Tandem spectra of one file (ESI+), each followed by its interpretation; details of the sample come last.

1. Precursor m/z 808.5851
[86.0968, 2156] = C5H12N+
[91.9523, 1547]
[108.8926, 340]
[108.9952, 385]
[146.9821, 5059] = C2H5NaO4P+
[184.0740, 10000]
[303.8313, 361]
[603.5335, 690]
[625.5072, 1680]
[637.7770, 373]
[749.5334, 361]
Assignment: Best ion formula, uncertain: C44H84NNaO8P+. Class: Glycerophospholipids. A better scan would help confirm this. Estimated probability 0.75. RT 14.0 min. Collision energy 27.5.

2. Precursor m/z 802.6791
[86.0967, 441] = C5H12N+
[91.9517, 302]
[104.1073, 116]
[120.9672, 110]
[125.0005, 162]
[146.9821, 228]
[164.0086, 111]
[184.0740, 10000] = C5H15NO4P+
[185.0774, 751]
[186.0784, 594]
Assignment: A weak lead: SM 40:2;O2, C45H89N2O6P, [M+NH4]+. Another ion of the same compound would help confirm this. Estimated probability 0.57. The spectrum may be mixed. RT 13.9 min. Collision energy 27.5.

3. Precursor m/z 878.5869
[86.0967, 3259] = C5H12N+
[91.9506, 10000]
[146.9829, 8965] = C2H5NaO4P+
[184.0748, 7720]
[532.5856, 2610] = C37H74N+
[627.5334, 7861]
[751.5283, 3765]
[762.6014, 2487]
[779.4448, 2952]
[810.6019, 3318]
Assignment: Best ion formula, uncertain: C47H86NNaO10P+. Another ion of the same compound would help confirm this. Estimated probability 0.54. RT 13.9 min. Collision energy 27.5.

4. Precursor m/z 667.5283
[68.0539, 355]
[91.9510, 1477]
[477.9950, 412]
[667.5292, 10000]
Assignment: Best ion formula, uncertain: C41H72NaO5+. Another ion of the same compound would help confirm this. RT 14.0 min. Collision energy 27.5.

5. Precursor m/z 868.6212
[73.8738, 916]
[86.0967, 4055] = C5H12N+
[91.9501, 3286]
[146.9823, 10000] = C2H5NaO4P+
[166.7938, 815]
[184.0739, 8804]
[335.3312, 1670]
[390.4491, 859]
[460.7040, 882]
[685.5561, 4001]
[721.0573, 846]
[748.6192, 983]
[800.5536, 1028] = C45H80NNaO7P+ loss of C5H8
[809.5497, 4136] = C47H79NaO7P+ loss of C3H9N
[830.2885, 988]
Assignment: Probably PC O-42:7, C50H88NO7P, as [M+Na]+. Another ion of the same compound would help confirm this. Estimated probability 0.87. RT 13.8 min. Collision energy 27.5.

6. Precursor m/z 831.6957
[86.0966, 367]
[91.9480, 145]
[91.9534, 166]
[125.0004, 130]
[184.0740, 10000] = C5H15NO4P+
Assignment: Best ion formula, uncertain: C47H96N2O7P+. A better scan would help confirm this. Estimated probability 0.79. RT 13.9 min. Collision energy 27.5.

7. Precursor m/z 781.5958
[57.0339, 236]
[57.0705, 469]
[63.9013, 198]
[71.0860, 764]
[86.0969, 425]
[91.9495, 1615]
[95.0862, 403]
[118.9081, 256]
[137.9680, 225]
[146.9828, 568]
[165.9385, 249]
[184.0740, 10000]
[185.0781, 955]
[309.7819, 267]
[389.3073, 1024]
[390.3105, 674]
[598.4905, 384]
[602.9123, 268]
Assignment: Best ion formula, uncertain: C45H83NO7P+. Class: Glycerophospholipids. What was isolated is the M+1 isotope of that ion. Estimated probability 0.75. The spectrum may be mixed. RT 14.0 min. Collision energy 27.5.

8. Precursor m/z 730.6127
[57.0702, 337]
[86.0965, 452] = C5H12N+
[91.9524, 1151]
[103.0240, 270]
[184.0739, 10000] = C5H15NO4P+
[191.0485, 327]
[255.2346, 305]
[298.9147, 288]
[499.0737, 316]
[541.7194, 367]
Assignment: Best ion formula, uncertain: C42H85NO6P+. A better scan would help confirm this. Estimated probability 0.78. RT 13.8 min. Collision energy 27.5.

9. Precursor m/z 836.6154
[81.0701, 374]
[81.8799, 226]
[86.0967, 3599] = C5H12N+
[91.9525, 1193]
[95.0858, 243]
[97.1018, 252]
[126.0437, 249]
[146.9822, 10000] = C2H5NaO4P+
[184.0739, 9092]
[465.2386, 482] = C23H39NaO6P+
[631.5646, 1465]
[653.5383, 3792]
[777.5396, 923] = C43H79NaO8P+ loss of C3H9N
Assignment: Best ion formula, uncertain: C46H88NNaO8P+. Class: Glycerophospholipids. Estimated probability 0.88. RT 14.0 min. Collision energy 27.5.

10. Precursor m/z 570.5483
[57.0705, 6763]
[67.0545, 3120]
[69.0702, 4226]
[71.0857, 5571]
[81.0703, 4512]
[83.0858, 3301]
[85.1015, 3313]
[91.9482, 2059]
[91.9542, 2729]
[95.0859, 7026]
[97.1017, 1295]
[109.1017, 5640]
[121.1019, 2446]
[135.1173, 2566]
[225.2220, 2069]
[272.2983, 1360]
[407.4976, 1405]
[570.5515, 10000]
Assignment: Small ions: 135.1173 C10H15+, 121.1019 C9H13+, 109.1017 C8H13+, 97.1017 C7H13+, 95.0859 C7H11+, 85.1015 C6H13+, 83.0858 C6H11+, 81.0703 C6H9+, 71.0857 C5H11+, 69.0702 C5H9+, 67.0545 C5H7+, 57.0705 C4H9+. Ranked ion formulas (unconfirmed): C35H72NO4+, score 0.25. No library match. RT 13.8 min. Collision energy 27.5.

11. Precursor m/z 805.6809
[60.0813, 108]
[86.0968, 371]
[91.9528, 359]
[125.0002, 205]
[146.9817, 128]
[184.0740, 10000] = C5H15NO4P+
[185.0782, 146]
[190.8950, 100]
[235.8172, 104]
[567.5745, 102]
Assignment: Best ion formula, uncertain: C45H94N2O7P+. Estimated probability 0.74. RT 14.1 min. Collision energy 27.5.

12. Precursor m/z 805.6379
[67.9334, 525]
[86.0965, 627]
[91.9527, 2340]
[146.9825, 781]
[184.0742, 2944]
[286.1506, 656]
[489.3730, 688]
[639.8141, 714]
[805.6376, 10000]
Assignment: Ion formula C44H90N2O8P+; adduct and structure open. Another ion of the same compound would help confirm this. RT 13.9 min. Collision energy 27.5.

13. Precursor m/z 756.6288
[71.0860, 339]
[85.1015, 314]
[89.0241, 257]
[91.9488, 434]
[91.9545, 385]
[184.0740, 10000] = C5H15NO4P+
[290.0481, 274]
[600.6957, 316]
Assignment: Best ion formula, uncertain: C44H87NO6P+. Class: Glycerophospholipids. Estimated probability 0.79. RT 14.1 min. Collision energy 27.5.

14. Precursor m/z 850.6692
[65.0304, 172]
[79.9597, 166]
[80.8784, 174]
[86.0968, 325]
[91.9496, 557]
[91.9547, 248]
[116.9284, 198]
[131.8918, 188]
[146.9821, 346]
[152.0266, 191]
[184.0740, 10000] = C5H15NO4P+
[336.9841, 218]
[373.0255, 246]
[436.4772, 227]
[460.9178, 214]
[475.8605, 250]
[671.2623, 226]
[761.6705, 235]
Assignment: Probably PC O-42:5, C50H92NO7P, as [M+H]+. A better scan would help confirm this. Estimated probability 0.75. RT 14.0 min. Collision energy 27.5.

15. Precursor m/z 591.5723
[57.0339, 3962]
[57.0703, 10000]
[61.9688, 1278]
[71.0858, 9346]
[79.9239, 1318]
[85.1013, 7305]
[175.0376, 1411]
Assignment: Ranked ion formulas (unconfirmed): C39H75O3+, score 0.53. Under C39H75O3+: fragment formulas: 85.1013 C6H13+, 71.0858 C5H11+, 57.0703 C4H9+, 57.0339 C3H5O+. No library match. RT 14.1 min. Collision energy 27.5.

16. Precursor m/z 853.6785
[79.8798, 437]
[86.0970, 1736] = C5H12N+
[91.9484, 1288]
[91.9543, 907]
[128.9517, 518]
[146.9832, 973] = C2H5NaO4P+
[177.1814, 517]
[184.0741, 10000]
[185.0777, 1165]
[515.1002, 695]
[534.8956, 540]
[670.6137, 3259]
[794.6044, 1009] = C44H86NNaO7P+ loss of C3H9N
Assignment: Best ion formula, uncertain: C47H95N2NaO7P+. This spectrum alone may not be enough to confirm it. Estimated probability 0.67. The spectrum may be mixed. RT 13.9 min. Collision energy 27.5.

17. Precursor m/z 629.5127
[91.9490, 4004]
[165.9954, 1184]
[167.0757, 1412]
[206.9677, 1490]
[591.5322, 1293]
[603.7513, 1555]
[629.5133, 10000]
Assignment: Likely inorganic or metal-containing ion. Estimated probability 0.65. RT 14.0 min. Collision energy 27.5.

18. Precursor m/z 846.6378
[71.0858, 162]
[85.1014, 127]
[86.0967, 695] = C5H12N+
[91.9486, 220]
[91.9547, 211]
[146.9823, 469]
[184.0739, 10000] = C5H15NO4P+
[646.5855, 111]
[663.5668, 258]
[787.5629, 222]
Assignment: Likely formula C50H88NO7P ([M+H]+, ion C50H89NO7P+). Class: Glycerophospholipids. A better scan would help confirm this. Estimated probability 0.92. RT 14.0 min. Collision energy 27.5.

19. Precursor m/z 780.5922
[57.0705, 528] = C4H9+
[67.0546, 1409] = C5H7+
[69.0705, 709] = C5H9+
[79.0547, 637] = C6H7+
[81.0702, 1503] = C6H9+
[86.0971, 637] = C5H12N+
[91.0548, 608] = C7H7+
[93.0701, 1213] = C7H9+
[95.0858, 1381] = C7H11+
[105.0707, 652] = C8H9+
[107.0864, 638] = C8H11+
[119.0865, 737] = C9H11+
[121.1017, 916] = C9H13+
[146.9822, 760]
[184.0740, 10000] = C5H15NO4P+
[294.3166, 1315] = C20H40N+
[389.3062, 9258] = C25H41O3+
[392.2935, 2450]
Assignment: Likely formula C45H82NO7P ([M+H]+, ion C45H83NO7P+). Class: Glycerophospholipids. Estimated probability 0.74. RT 14.1 min. Collision energy 27.5.

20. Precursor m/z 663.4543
[86.0847, 1008]
[91.9490, 3381]
[248.1018, 1014]
[352.9237, 1119]
[439.2060, 1887] = C26H32O4P+
[445.2129, 1133]
[495.2685, 10000] = C30H40O4P+
[520.5259, 1077]
[551.3300, 4749] = C34H48O4P+
[607.3918, 1808] = C38H56O4P+ loss of C4H8
[643.1756, 1059]
Assignment: [M+H]+ of C42H63O4P; probably Tris(2,4-di-tert-butylphenyl)phosphate, CC(C)(C)c1ccc(OP(=O)(Oc2ccc(C(C)(C)C)cc2C(C)(C)C)Oc2ccc(C(C)(C)C)cc2C(C)(C)C)c(C(C)(C)C)c1 or a near isomer. Estimated probability 0.84. RT 13.9 min. Collision energy 27.5.
Candidates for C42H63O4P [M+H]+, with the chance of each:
Tris(2,4-di-tert-butylphenyl)phosphate, CC(C)(C)c1ccc(OP(=O)(Oc2ccc(C(C)(C)C)cc2C(C)(C)C)Oc2ccc(C(C)(C)C)cc2C(C)(C)C)c(C(C)(C)C)c1: 0.37
tris(3,5-ditert-butylphenyl) phosphate, CC(C)(C)c1cc(OP(=O)(Oc2cc(C(C)(C)C)cc(C(C)(C)C)c2)Oc2cc(C(C)(C)C)cc(C(C)(C)C)c2)cc(C(C)(C)C)c1: 0.04
other: 0.59

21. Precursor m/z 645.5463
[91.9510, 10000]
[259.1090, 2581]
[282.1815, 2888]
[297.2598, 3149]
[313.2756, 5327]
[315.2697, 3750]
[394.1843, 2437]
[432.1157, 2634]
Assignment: Best ion formula, uncertain: C41H73O5+. Some main peaks are unassigned, so the spectrum may be mixed. RT 14.1 min. Collision energy 27.5.

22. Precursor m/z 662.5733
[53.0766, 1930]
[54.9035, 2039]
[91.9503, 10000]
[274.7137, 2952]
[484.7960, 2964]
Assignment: Likely inorganic or metal-containing ion. Estimated probability 0.65. RT 14.0 min. Collision energy 27.5.

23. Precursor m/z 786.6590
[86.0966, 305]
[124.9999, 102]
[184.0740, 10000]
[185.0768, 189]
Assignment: Probably SM 40:2;O2, C45H89N2O6P, as [M+H]+. What was isolated is the M+1 isotope of that ion. Estimated probability 0.83. The spectrum may be mixed. RT 14.0 min. Collision energy 27.5.

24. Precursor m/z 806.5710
[86.0966, 650] = C5H12N+
[91.9521, 1859]
[146.9819, 629]
[170.0028, 512]
[184.0740, 10000] = C5H15NO4P+
[195.1204, 429]
[253.1071, 469] = C13H17O5+
[400.8987, 563]
[432.8587, 494]
Assignment: Likely formula C46H80NO8P ([M+H]+, ion C46H81NO8P+). Class: Glycerophospholipids. Estimated probability 0.84. RT 13.9 min. Collision energy 27.5.

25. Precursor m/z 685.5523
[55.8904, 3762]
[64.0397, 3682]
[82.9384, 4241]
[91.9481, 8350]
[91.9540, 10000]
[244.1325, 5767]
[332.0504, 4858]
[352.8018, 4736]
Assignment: Likely inorganic or metal-containing ion. Estimated probability 0.65. RT 14.1 min. Collision energy 27.5.

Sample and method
Organism or sample type: Mus musculus
Instrument: Thermo Q Exactive Orbitrap
Medium: high-fat diet
Treatment: dimethyl fumarate
Material: blood plasma
Run details: sample source: Plasma; chromatography: Reversed phase; Thermo Acclaim C30 (150 x 2.1mm,3um)
Project: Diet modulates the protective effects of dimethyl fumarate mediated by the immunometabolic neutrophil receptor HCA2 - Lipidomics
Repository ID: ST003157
